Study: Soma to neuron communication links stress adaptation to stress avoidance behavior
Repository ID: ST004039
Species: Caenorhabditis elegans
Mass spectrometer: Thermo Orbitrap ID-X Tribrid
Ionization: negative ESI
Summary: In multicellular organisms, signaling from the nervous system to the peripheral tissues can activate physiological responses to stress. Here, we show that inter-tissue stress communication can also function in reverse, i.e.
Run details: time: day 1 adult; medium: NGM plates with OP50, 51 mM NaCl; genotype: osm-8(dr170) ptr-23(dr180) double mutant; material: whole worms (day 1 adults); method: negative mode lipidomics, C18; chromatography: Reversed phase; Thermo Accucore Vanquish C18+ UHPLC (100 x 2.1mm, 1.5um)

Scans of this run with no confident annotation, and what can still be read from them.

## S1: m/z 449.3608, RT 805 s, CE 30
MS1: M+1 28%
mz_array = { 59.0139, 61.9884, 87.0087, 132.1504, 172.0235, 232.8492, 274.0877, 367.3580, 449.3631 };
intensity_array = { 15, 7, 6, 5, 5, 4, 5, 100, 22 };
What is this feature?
Unknown.

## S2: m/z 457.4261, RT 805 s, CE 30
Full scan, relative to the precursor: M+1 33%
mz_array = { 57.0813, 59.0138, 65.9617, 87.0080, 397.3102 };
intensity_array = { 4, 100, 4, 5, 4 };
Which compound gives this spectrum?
Ion formula probably C28H57O4-.

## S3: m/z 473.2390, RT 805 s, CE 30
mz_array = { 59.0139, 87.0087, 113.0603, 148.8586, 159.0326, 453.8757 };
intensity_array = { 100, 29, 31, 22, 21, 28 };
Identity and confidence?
Ion formula probably C23H37O10-. This ion alone may not settle the call. The spectrum may be mixed.
